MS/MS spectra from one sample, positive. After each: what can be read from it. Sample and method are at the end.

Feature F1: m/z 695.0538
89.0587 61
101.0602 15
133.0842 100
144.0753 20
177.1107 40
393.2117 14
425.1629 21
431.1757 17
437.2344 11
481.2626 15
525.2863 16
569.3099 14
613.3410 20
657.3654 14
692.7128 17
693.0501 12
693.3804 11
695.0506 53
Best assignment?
Small ions: 144.0753 C5H10N3O2+, 89.0587 C4H9O2+. Commonly read as 89.0587 (polyethylene glycol unit), though other structures fit. RT 4.5 min.

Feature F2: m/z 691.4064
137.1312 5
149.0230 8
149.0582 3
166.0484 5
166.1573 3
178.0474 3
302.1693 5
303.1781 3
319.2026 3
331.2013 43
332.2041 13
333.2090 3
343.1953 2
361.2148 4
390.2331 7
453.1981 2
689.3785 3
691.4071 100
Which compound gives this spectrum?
Small ions: 166.1573 C11H20N+, 137.1312 C10H17+. RT 4.8 min.

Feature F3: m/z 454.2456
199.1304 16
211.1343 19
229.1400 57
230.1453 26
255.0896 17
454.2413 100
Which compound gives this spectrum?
Ion formula probably C24H32N5O4+. RT 5.0 min.
Assigned peaks: m/z 454.2413 C24H32N5O4+ precursor | m/z 211.1343 C15H17N+• | m/z 199.1304 C11H19O3+

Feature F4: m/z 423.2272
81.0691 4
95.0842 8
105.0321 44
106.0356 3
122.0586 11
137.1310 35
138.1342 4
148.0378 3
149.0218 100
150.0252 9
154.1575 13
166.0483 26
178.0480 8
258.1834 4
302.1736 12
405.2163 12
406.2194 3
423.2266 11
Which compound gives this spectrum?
C25H31N2O4+; most likely C25H30N2O4 as [M+H]+. No structure assigned. RT 5.3 min.
Assigned peaks: m/z 423.2266 C25H31N2O4+ precursor | m/z 258.1834 C17H24NO+ | m/z 178.0480 C9H8NO3+ | m/z 166.0483 C8H8NO3+ | m/z 154.1575 C10H20N+ | m/z 149.0218 C8H5O3+ | m/z 137.1310 C10H17+ | m/z 122.0586 C7H8NO+ | m/z 105.0321 C7H5O+ | m/z 95.0842 C7H11+ | m/z 81.0691 C6H9+

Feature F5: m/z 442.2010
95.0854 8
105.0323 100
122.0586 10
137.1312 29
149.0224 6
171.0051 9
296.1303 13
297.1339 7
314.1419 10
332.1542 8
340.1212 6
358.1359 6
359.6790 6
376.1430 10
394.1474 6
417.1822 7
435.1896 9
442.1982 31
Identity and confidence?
Small ions: 137.1312 C10H17+, 122.0586 C7H8NO+. RT 5.3 min.

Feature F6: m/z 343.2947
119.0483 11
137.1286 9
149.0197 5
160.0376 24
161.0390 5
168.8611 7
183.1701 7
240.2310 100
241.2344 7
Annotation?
Ion formula probably C19H39N2O3+. RT 5.4 min.

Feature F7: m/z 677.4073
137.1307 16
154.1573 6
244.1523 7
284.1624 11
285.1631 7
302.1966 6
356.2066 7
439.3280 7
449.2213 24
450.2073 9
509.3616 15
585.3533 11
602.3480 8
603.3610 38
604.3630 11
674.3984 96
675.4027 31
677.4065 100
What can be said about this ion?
Small ions: 154.1573 C10H20N+, 137.1307 C10H17+. RT 5.6 min.

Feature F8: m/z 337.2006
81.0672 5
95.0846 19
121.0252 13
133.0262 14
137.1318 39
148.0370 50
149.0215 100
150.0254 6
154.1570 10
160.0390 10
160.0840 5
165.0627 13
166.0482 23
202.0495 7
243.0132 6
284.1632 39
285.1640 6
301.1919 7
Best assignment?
Small ions: 154.1570 C10H20N+, 137.1318 C10H17+, 95.0846 C7H11+. RT 5.6 min.

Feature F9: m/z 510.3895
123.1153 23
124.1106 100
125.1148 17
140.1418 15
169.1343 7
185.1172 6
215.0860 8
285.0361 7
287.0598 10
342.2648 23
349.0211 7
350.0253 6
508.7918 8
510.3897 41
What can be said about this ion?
Small ions: 140.1418 C9H18N+, 124.1106 C8H14N+, 123.1153 C9H15+. RT 5.8 min.

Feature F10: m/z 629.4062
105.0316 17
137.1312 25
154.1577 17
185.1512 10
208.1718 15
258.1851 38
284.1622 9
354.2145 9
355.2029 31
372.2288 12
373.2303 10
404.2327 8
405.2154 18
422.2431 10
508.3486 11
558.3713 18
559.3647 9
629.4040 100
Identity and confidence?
Small ions: 154.1577 C10H20N+, 137.1312 C10H17+. RT 6.2 min.

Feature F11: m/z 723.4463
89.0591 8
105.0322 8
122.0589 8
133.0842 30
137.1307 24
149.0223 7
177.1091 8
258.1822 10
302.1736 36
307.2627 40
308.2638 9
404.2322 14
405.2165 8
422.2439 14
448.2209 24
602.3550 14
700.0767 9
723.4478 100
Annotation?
Small ions: 137.1307 C10H17+, 122.0589 C7H8NO+, 89.0591 C4H9O2+. Commonly read as 89.0591 (polyethylene glycol unit), though other structures fit. RT 6.4 min.

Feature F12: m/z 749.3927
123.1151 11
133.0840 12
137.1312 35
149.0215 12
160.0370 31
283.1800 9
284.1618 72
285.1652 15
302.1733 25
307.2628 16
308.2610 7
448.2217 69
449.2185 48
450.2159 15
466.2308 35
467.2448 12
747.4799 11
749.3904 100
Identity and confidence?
Small ions: 137.1312 C10H17+, 123.1151 C9H15+. RT 6.5 min.

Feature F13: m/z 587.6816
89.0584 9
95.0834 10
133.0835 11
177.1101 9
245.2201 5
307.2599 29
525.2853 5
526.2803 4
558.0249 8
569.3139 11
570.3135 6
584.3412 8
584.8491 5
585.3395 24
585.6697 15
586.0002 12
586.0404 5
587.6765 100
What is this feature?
Small ions: 89.0584 C4H9O2+. Commonly read as 89.0584 (polyethylene glycol unit), though other structures fit. RT 6.5 min.

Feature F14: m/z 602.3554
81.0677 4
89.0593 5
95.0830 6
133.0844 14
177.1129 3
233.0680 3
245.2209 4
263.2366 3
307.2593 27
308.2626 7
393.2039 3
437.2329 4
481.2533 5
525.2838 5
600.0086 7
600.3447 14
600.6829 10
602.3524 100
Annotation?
Small ions: 133.0844 C6H13O3+, 89.0593 C4H9O2+. Commonly read as 133.0844 (polyethylene glycol unit), 89.0593 (polyethylene glycol unit), though other structures fit. RT 6.5 min.

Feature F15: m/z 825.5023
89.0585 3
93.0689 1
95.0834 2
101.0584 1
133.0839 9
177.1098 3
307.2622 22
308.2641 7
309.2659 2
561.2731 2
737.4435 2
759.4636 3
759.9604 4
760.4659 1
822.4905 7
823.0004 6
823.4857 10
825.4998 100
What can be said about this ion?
Small ions: 101.0584 C5H9O2+, 93.0689 C7H9+, 89.0585 C4H9O2+. RT 6.6 min.

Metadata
Source given for the study: Marine Sediment
Mass spectrometer: impact
Method: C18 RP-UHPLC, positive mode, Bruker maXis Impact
Material: marine reef sediment
Extract: 50% methanol
Dataset: SEED Sediment Samples Dec 2018
Accession: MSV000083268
